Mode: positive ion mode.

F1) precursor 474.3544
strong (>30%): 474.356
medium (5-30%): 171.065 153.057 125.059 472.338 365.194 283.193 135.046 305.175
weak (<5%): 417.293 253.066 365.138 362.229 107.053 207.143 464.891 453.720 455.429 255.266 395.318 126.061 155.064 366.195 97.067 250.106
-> Ion formula probably C29H48NO4+. This scan alone may not settle the call. Retention 10.4 min.

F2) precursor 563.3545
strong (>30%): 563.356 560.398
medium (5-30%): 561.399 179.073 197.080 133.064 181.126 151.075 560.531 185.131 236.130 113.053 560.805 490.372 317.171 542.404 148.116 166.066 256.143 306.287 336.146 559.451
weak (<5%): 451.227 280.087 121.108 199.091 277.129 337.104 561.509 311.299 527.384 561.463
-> Ion formula probably C30H52NaO8+. This scan alone may not settle the call. Retention 10.2 min.

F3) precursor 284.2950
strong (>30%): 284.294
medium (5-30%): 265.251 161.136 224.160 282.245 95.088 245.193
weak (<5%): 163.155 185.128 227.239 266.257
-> Ion formula probably C18H38NO+. Retention 9.8 min.

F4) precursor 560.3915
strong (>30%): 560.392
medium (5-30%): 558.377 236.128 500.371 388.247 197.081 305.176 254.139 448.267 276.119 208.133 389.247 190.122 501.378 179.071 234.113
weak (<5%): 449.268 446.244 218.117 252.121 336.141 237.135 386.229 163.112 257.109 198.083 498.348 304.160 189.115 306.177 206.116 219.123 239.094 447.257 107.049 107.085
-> Likely formula C31H55NO6 ([M+Na]+, ion C31H55NNaO6+). Estimated probability 0.82. Retention 10.3 min.
Annotated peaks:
- 107.049 = C7H7O+
- 107.085 = C8H11+
- 163.112 = C11H15O+
- 179.071 = C10H11O3+
- 197.081 = C10H13O4+
- 206.116 = C10H17NNaO2+
- 219.123 = C10H19O5+
- 234.113 = C13H16NO3+
- 237.135 = C10H21O6+
- 252.121 = C11H19NNaO4+
- 254.139 = C13H20NO4+
- 305.176 = C18H25O4+
- 336.141 = C15H23NNaO6+
- 386.229 = C21H33NNaO4+
- 388.247 = C21H35NNaO4+
- 448.267 = C23H39NNaO6+
- 500.371 = C29H51NNaO4+ loss of C2H4O2
- 560.392 = C31H55NNaO6+ (precursor)

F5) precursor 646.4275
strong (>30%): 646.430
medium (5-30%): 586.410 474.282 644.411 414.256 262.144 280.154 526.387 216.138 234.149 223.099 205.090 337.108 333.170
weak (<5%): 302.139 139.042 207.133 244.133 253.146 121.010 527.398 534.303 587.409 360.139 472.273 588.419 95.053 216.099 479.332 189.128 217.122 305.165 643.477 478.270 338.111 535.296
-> Likely formula C35H61NO8 ([M+Na]+, ion C35H61NNaO8+). This scan alone may not settle the call. Estimated probability 0.71. Retention 10.3 min.
Annotated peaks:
- 189.128 = C13H17O+
- 216.099 = C11H15NNaO2+
- 217.122 = C14H17O2+
- 234.149 = C14H20NO2+
- 253.146 = C14H21O4+
- 262.144 = C15H20NO3+
- 474.282 = C25H41NNaO6+
- 479.332 = C26H48NaO6+
- 534.303 = C27H45NNaO8+
- 586.410 = C33H57NNaO6+ loss of C2H4O2
- 646.430 = C35H61NNaO8+ (precursor)

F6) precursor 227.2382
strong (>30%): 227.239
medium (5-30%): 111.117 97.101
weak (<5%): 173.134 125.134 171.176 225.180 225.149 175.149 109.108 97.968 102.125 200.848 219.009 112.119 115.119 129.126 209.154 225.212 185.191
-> Likely formula C15H30O ([M+H]+, ion C15H31O+). Class: Organooxygen compounds. This scan alone may not settle the call. Estimated probability 0.89. Retention 9.7 min.
Annotated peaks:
- 97.101 = C7H13+
- 111.117 = C8H15+
- 125.134 = C9H17+
- 129.126 = C8H17O+ loss of C7H14
- 171.176 = C11H23O+ loss of C4H8
- 185.191 = C12H25O+ loss of C3H6
- 227.239 = C15H31O+ (precursor)
Possible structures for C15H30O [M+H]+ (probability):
- 0.06 2-pentadecanone, CCCCCCCCCCCCCC(C)=O
- 0.06 8-pentadecanone, CCCCCCCC(=O)CCCCCCC
- 0.88 not listed

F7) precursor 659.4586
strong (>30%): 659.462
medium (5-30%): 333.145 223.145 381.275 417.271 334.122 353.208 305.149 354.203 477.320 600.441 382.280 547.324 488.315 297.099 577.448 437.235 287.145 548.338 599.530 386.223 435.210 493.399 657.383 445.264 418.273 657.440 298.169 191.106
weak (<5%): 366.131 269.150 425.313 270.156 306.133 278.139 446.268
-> Likely formula C36H64N2O7 ([M+Na]+, ion C36H64N2NaO7+). This scan alone may not settle the call. Estimated probability 0.81. Retention 10.3 min.
Annotated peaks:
- 270.156 = C10H24NO7+
- 278.139 = C15H20NO4+
- 354.203 = C20H29NNaO3+
- 382.280 = C18H40NO7+
- 425.313 = C25H42N2NaO2+
- 435.210 = C20H32N2NaO7+
- 659.462 = C36H64N2NaO7+ (precursor)

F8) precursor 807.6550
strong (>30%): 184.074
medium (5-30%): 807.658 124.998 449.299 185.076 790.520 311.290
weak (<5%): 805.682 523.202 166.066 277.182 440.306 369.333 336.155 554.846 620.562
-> Ion formula probably C44H92N2O8P+. Class: Glycerophospholipids. Estimated probability 0.74. Retention 9.9 min.
Annotated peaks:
- 124.998 = C4HN2O3+
- 166.066 = C12H8N+
- 184.074 = C5H15NO4P+
- 807.658 = C44H92N2O8P+ (precursor)

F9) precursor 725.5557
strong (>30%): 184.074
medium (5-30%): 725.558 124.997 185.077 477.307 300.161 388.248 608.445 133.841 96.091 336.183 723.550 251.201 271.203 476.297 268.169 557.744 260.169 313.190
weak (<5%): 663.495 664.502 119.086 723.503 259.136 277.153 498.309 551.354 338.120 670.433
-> Likely formula C41H77N2O6P ([M+H]+, ion C41H78N2O6P+). Estimated probability 0.74. Retention 10.2 min.
Annotated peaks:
- 119.086 = C9H11+
- 124.997 = C4HN2O3+
- 184.074 = C5H15NO4P+
- 251.201 = C16H27O2+
- 271.203 = C14H27N2O3+
- 300.161 = C18H22NO3+
- 477.307 = C23H46N2O6P+
- 608.445 = C35H63NO5P+
- 664.502 = C39H71NO5P+ loss of C2H7NO
- 725.558 = C41H78N2O6P+ (precursor)

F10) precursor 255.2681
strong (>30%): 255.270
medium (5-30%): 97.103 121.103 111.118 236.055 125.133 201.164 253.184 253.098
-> Ion formula probably C17H35O+. This scan alone may not settle the call. Retention 10.3 min.

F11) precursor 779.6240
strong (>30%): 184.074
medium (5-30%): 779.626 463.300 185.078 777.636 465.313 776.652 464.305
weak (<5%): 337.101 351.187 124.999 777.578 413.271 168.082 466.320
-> Ion formula probably C42H88N2O8P+. This scan alone may not settle the call. Estimated probability 0.72. Retention 10.1 min.
Annotated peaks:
- 124.999 = C4HN2O3+
- 168.082 = C12H10N+
- 184.074 = C5H15NO4P+
- 465.313 = C22H46N2O6P+
- 779.626 = C42H88N2O8P+ (precursor)

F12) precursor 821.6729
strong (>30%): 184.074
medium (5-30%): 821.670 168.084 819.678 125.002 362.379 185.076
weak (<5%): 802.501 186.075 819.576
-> Ion formula probably C45H94N2O8P+. Estimated probability 0.62. Retention 9.8 min.
Annotated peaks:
- 184.074 = C5H15NO4P+
- 186.075 = C8H12NO4+
- 362.379 = C25H48N+
- 821.670 = C45H94N2O8P+ (precursor)

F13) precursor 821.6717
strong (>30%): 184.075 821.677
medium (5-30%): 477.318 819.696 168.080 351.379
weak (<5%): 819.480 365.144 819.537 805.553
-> Ion formula probably C45H94N2O8P+. Estimated probability 0.58. Retention 10.3 min.
Annotated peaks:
- 168.080 = C5H15NO3P+
- 821.677 = C45H94N2O8P+ (precursor)

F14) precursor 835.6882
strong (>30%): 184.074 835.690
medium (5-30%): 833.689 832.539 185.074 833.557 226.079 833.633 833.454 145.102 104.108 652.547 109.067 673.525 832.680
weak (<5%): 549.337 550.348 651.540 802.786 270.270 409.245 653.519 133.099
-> Ion formula probably C46H96N2O8P+. Estimated probability 0.79. Retention 10.0 min.
Annotated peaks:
- 104.108 = C5H14NO+
- 145.102 = C11H13+
- 184.074 = C5H15NO4P+
- 409.245 = C18H38N2O6P+
- 651.540 = C35H76N2O6P+
- 653.519 = C34H74N2O7P+
- 835.690 = C46H96N2O8P+ (precursor)

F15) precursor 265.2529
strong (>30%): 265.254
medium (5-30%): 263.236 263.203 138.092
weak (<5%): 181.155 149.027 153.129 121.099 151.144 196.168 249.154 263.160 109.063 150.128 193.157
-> Ion formula probably C18H33O+. This scan alone may not settle the call. Retention 9.8 min.

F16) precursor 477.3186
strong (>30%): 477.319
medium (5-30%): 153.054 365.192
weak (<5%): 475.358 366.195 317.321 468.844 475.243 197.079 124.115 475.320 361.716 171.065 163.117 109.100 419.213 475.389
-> Likely formula C26H46O6 ([M+Na]+, ion C26H46NaO6+). This scan alone may not settle the call. Estimated probability 0.77. Retention 10.2 min.
Annotated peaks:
- 153.054 = C8H9O3+
- 171.065 = C8H11O4+
- 197.079 = C8H14NaO4+
- 365.192 = C18H30NaO6+
- 477.319 = C26H46NaO6+ (precursor)

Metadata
Organism: Tunicata
Mass spectrometer: Bruker Maxis qTOF
Preparation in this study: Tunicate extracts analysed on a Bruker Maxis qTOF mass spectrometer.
Method: Bruker Maxis qTOF
Material: tunicate extract
Setting: South Africa marine collection
Title: South African Tunicate Collection
Keywords: Tunicates
